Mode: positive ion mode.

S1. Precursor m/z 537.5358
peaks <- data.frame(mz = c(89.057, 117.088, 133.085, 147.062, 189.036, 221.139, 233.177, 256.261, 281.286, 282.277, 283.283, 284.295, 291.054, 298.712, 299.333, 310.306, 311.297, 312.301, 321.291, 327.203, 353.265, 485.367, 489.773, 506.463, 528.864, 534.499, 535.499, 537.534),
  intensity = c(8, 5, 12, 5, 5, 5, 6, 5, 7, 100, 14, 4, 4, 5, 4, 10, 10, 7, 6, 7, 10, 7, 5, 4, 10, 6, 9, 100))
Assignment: Tentative composition C34H69N2O2+. This scan alone may not settle the call. RT = 572 s.
Candidates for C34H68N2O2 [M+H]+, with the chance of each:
- N-[2-(hexadecanoylamino)ethyl]hexadecanamide, CCCCCCCCCCCCCCCC(=O)NCCNC(=O)CCCCCCCCCCCCCCC: 0.24
- not listed: 0.76
Peaks:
- 537.534 = C34H69N2O2+ precursor
- 299.333 = C20H43O+
- 284.295 = C18H38NO+
- 282.277 = C18H36NO+
- 256.261 = C16H34NO+

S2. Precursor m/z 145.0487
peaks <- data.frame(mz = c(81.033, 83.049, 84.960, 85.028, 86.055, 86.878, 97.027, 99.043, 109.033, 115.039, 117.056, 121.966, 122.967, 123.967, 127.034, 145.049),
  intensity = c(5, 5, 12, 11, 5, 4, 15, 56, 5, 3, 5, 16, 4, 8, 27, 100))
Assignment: Tentative composition C6H9O4+. This ion alone may not settle the call. RT = 572 s.
Peaks:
- 145.049 = C6H9O4+ precursor
- 117.056 = C5H9O3+ (loss of CO)
- 115.039 = C5H7O3+ (loss of CH2O)
- 99.043 = C5H7O2+ (loss of CH2O2)
- 97.027 = C5H5O2+ (loss of CH4O2)
- 85.028 = C4H5O2+ (loss of C2H4O2)
- 83.049 = C5H7O+ (loss of CH2O3)
- 81.033 = C5H5O+ (loss of CH2O2 + H2O)

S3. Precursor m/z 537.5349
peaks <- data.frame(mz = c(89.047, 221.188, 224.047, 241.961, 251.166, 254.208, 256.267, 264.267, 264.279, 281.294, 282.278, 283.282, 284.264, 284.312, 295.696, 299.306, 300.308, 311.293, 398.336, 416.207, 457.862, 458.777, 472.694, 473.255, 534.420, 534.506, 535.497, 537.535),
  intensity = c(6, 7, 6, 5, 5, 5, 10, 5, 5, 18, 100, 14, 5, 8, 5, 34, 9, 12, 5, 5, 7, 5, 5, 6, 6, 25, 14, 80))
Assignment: Tentative composition C34H69N2O2+. RT = 573 s.
Candidates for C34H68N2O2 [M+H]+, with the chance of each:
- N-[2-(hexadecanoylamino)ethyl]hexadecanamide, CCCCCCCCCCCCCCCC(=O)NCCNC(=O)CCCCCCCCCCCCCCC: 0.20
- 2-hexyl-N-[2-(2-hexyldecanoylamino)ethyl]decanamide, CCCCCCCCC(CCCCCC)C(=O)NCCNC(=O)C(CCCCCC)CCCCCCCC: 0.03
- not listed: 0.77
Peaks:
- 537.535 = C34H69N2O2+ precursor
- 311.293 = C20H39O2+
- 299.306 = C18H39N2O+
- 282.278 = C18H36NO+
- 281.294 = C18H37N2+
- 264.267 = C18H34N+
- 221.188 = C15H25O+

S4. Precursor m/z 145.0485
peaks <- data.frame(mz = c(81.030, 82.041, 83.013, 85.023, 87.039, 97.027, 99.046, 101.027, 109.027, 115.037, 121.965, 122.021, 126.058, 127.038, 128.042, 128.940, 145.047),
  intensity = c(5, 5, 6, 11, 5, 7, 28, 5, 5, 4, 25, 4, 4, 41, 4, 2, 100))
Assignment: Mass differences fit H2O to 127.038, 2 H2O to 109.027. Fragments with one fitting formula: 83.013 C4H3O2+. RT = 574 s

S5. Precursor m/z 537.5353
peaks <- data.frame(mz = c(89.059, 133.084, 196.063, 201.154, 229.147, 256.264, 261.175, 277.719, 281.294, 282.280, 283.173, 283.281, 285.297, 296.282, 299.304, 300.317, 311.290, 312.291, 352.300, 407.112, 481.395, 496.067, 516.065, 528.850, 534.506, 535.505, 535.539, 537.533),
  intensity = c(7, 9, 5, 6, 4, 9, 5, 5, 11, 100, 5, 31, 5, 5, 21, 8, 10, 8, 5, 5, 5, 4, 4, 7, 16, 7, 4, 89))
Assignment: Tentative composition C34H69N2O2+. This scan alone may not settle the call. RT = 575 s.
Candidates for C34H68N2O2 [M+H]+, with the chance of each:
- N-[2-(hexadecanoylamino)ethyl]hexadecanamide, CCCCCCCCCCCCCCCC(=O)NCCNC(=O)CCCCCCCCCCCCCCC: 0.24
- not listed: 0.76
Peaks:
- 537.533 = C34H69N2O2+ precursor
- 312.291 = C19H38NO2+
- 299.304 = C18H39N2O+
- 282.280 = C18H36NO+
- 281.294 = C18H37N2+
- 256.264 = C16H34NO+

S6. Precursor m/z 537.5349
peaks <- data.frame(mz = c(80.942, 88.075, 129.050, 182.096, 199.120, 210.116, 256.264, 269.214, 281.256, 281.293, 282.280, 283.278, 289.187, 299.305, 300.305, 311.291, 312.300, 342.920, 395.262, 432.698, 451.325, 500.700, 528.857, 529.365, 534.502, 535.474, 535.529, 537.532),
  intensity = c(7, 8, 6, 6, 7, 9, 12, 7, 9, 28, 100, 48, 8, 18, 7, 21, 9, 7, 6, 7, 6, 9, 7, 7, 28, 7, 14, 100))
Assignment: Tentative composition C34H69N2O2+. This scan alone may not settle the call. RT = 576 s.
Candidates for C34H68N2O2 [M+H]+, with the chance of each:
- N-[2-(hexadecanoylamino)ethyl]hexadecanamide, CCCCCCCCCCCCCCCC(=O)NCCNC(=O)CCCCCCCCCCCCCCC: 0.24
- not listed: 0.76
Peaks:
- 537.532 = C34H69N2O2+ precursor
- 311.291 = C20H39O2+
- 299.305 = C18H39N2O+
- 282.280 = C18H36NO+
- 281.293 = C18H37N2+
- 281.256 = C17H33N2O+
- 256.264 = C16H34NO+
- 88.075 = C4H10NO+

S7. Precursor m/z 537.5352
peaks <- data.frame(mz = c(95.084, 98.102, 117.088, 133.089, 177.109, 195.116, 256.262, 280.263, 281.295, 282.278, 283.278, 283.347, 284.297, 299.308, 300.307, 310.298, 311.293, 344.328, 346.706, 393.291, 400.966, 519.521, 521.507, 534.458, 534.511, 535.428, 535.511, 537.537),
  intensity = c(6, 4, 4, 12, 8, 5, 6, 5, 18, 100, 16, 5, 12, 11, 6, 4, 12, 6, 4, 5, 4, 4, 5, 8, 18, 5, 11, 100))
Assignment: Tentative composition C34H69N2O2+. RT = 577 s.
Candidates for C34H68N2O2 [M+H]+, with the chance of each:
- N-[2-(hexadecanoylamino)ethyl]hexadecanamide, CCCCCCCCCCCCCCCC(=O)NCCNC(=O)CCCCCCCCCCCCCCC: 0.38
- not listed: 0.62
Peaks:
- 537.537 = C34H69N2O2+ precursor
- 521.507 = C33H65N2O2+ (loss of CH4)
- 519.521 = C34H67N2O+ (loss of H2O)
- 311.293 = C20H39O2+
- 282.278 = C18H36NO+
- 281.295 = C18H37N2+
- 280.263 = C18H34NO+
- 256.262 = C16H34NO+
- 95.084 = C7H11+

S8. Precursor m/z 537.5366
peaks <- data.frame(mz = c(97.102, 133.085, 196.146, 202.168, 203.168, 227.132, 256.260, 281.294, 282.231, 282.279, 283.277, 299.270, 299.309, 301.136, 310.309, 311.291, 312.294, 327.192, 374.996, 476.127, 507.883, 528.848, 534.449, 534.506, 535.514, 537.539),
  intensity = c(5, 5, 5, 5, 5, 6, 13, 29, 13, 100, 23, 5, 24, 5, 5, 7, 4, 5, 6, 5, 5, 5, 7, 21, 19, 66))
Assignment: Tentative composition C34H69N2O2+. This scan alone may not settle the call. RT = 578 s.
Candidates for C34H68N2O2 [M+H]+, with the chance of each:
- N-[2-(hexadecanoylamino)ethyl]hexadecanamide, CCCCCCCCCCCCCCCC(=O)NCCNC(=O)CCCCCCCCCCCCCCC: 0.24
- not listed: 0.76
Peaks:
- 537.539 = C34H69N2O2+ precursor
- 311.291 = C20H39O2+
- 310.309 = C20H40NO+
- 299.270 = C17H35N2O2+
- 282.279 = C18H36NO+
- 281.294 = C18H37N2+
- 97.102 = C7H13+

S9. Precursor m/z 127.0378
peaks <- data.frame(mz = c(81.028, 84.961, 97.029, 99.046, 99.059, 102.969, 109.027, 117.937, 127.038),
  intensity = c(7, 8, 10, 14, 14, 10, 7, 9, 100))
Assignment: Tentative composition C6H7O3+. This scan alone may not settle the call. RT = 581 s

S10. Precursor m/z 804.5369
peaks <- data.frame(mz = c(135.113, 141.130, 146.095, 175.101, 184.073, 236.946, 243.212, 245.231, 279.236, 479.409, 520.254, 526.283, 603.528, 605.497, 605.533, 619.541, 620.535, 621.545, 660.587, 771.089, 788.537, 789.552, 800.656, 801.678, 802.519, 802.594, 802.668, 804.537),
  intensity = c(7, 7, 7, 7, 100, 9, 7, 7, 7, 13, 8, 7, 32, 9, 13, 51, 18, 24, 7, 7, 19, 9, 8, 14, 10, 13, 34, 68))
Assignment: Tentative composition C42H79NO11P+. RT = 583 s.
Peaks:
- 804.537 = C42H79NO11P+ precursor
- 621.545 = C39H73O5+ (loss of C3H6NO6P)
- 620.535 = C35H75NO5P+ (loss of C7H4O6)
- 619.541 = C36H76O5P+ (loss of C6H3NO6)
- 605.533 = C35H73O7+ (loss of C7H6NO4P)
- 605.497 = C34H69O8+ (loss of C8H10NO3P)
- 479.409 = C30H55O4+
- 243.212 = C18H27+
- 184.073 = C5H15NO4P+
- 146.095 = C10H12N+

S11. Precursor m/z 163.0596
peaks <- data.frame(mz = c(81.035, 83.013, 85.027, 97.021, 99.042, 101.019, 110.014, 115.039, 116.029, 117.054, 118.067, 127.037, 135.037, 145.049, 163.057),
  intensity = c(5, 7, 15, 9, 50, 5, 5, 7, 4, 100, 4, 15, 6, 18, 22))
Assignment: Ion formula C6H11O5+; adduct and structure open. This scan alone may not settle the call. RT = 588 s.
Peaks:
- 145.049 = C6H9O4+ (loss of H2O)
- 127.037 = C6H7O3+ (loss of 2 H2O)
- 117.054 = C5H9O3+ (loss of CH2O2)
- 115.039 = C5H7O3+ (loss of CH4O2)
- 85.027 = C4H5O2+ (loss of C2H6O3)
- 83.013 = C4H3O2+ (loss of C2H8O3)

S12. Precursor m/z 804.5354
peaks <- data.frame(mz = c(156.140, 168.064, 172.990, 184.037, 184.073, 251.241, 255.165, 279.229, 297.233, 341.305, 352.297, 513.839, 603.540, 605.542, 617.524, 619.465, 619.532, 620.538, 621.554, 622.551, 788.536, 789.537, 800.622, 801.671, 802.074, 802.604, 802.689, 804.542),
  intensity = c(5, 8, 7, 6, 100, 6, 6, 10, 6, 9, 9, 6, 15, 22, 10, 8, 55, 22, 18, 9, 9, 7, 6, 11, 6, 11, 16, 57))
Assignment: Likely formula C42H78NO11P ([M+H]+, ion C42H79NO11P+). Class: Glycerophospholipids. RT = 589 s.
Peaks:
- 804.542 = C42H79NO11P+ precursor
- 619.532 = C39H71O5+ (loss of C3H8NO6P)
- 617.524 = C36H74O5P+ (loss of C6H5NO6)
- 341.305 = C21H41O3+
- 279.229 = C18H31O2+
- 184.073 = C5H15NO4P+
- 168.064 = C8H10NO3+

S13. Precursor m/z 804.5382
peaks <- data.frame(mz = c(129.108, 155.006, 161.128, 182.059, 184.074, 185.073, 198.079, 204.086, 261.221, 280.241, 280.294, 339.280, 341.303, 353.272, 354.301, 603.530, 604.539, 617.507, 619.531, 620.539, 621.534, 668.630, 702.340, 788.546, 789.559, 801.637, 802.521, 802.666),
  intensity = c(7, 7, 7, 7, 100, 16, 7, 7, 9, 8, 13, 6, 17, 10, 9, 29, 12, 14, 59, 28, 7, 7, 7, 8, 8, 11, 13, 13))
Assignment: Likely formula C42H78NO11P ([M+H]+, ion C42H79NO11P+). Class: Glycerophospholipids. RT = 590 s.
Peaks:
- 619.531 = C39H71O5+ (loss of C3H8NO6P)
- 604.539 = C35H75NO4P+ (loss of C7H4O7)
- 354.301 = C21H40NO3+
- 341.303 = C21H41O3+
- 261.221 = C18H29O+
- 204.086 = C8H14NO5+
- 182.059 = C12H8NO+

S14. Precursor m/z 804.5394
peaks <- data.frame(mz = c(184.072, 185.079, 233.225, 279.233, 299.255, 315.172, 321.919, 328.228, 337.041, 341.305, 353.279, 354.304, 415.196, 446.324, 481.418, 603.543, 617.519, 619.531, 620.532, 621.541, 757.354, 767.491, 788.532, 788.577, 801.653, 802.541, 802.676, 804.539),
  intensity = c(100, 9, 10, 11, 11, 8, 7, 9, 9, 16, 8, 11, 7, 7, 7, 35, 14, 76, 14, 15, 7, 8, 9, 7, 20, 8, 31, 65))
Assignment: Likely the lipid PS 36:2;O (C42H78NO11P, [M+H]+). RT = 592 s.
Peaks:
- 804.539 = C42H79NO11P+ precursor
- 619.531 = C39H71O5+ (loss of C3H8NO6P)
- 603.543 = C36H76O4P+
- 446.324 = C27H44NO4+
- 353.279 = C18H42O4P+
- 341.305 = C21H41O3+
- 328.228 = C21H30NO2+
- 299.255 = C18H35O3+
- 279.233 = C18H31O2+
- 233.225 = C17H29+
- 185.079 = C9H13O4+
- 184.072 = C5H15NO4P+

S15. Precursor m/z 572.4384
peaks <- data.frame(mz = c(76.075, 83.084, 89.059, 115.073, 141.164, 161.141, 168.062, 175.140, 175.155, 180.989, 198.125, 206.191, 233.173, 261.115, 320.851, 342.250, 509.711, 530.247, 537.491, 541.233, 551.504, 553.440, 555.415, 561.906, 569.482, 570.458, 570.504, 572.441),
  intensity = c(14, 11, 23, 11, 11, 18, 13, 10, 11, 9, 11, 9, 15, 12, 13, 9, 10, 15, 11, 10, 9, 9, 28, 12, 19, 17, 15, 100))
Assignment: Mass differences fit NH3 to 555.415. Fragments with one fitting formula: 161.141 C6H17N4O+, 141.164 C10H21+, 89.059 C4H9O2+, 76.075 C3H10NO+. RT = 592 s

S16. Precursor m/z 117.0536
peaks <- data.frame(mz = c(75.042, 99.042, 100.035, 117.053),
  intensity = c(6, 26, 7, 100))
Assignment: Tentative composition C5H9O3+. This scan alone may not settle the call. RT = 593 s

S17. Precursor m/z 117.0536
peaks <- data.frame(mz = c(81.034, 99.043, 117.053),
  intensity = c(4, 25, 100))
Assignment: Likely formula C5H8O3 ([M+H]+, ion C5H9O3+). This scan alone may not settle the call. RT = 594 s.
Candidates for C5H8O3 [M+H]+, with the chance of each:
- Levulinic acid, CC(=O)CCC(=O)O: 0.18
- not listed: 0.82
Peaks:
- 117.053 = C5H9O3+ precursor
- 99.043 = C5H7O2+ (loss of H2O)
- 81.034 = C5H5O+ (loss of 2 H2O)

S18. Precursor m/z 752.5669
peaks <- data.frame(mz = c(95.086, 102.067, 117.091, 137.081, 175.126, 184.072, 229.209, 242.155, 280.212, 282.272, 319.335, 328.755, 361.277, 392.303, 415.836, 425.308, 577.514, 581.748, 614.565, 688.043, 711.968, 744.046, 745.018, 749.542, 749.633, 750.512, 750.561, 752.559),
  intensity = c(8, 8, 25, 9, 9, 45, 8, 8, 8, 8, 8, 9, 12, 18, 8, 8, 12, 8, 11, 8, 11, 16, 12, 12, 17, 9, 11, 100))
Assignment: Fragments with one fitting formula: 95.086 C7H11+. RT = 596 s

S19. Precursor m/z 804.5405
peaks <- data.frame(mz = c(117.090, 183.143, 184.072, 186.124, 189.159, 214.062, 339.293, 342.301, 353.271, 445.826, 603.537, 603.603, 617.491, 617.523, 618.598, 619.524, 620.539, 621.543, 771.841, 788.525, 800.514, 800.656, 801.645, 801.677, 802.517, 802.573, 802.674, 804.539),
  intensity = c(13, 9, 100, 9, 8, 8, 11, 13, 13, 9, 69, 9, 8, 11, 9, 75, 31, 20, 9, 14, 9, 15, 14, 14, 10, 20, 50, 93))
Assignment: A weak lead: PS 36:2;O, C42H78NO11P, [M+H]+. RT = 596 s.
Peaks:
- 804.539 = C42H79NO11P+ precursor
- 621.543 = C39H73O5+ (loss of C3H6NO6P)
- 617.523 = C36H74O5P+ (loss of C6H5NO6)
- 617.491 = C35H70O6P+ (loss of C7H9NO5)
- 603.537 = C39H71O4+
- 342.301 = C20H40NO3+
- 214.062 = C9H13NO3P+
- 184.072 = C5H15NO4P+
- 117.090 = C6H13O2+

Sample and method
Organism: Homo sapiens
Mass spectrometer: maXis
Sample: a blank or control run
Extract: ethyl acetate and methanol
Method: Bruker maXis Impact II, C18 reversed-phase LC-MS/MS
Material: sputum
Clinical group: cystic fibrosis
Title: Longitudinal CF Sputum Samples
Keywords: Cystic Fibrosis
Accession: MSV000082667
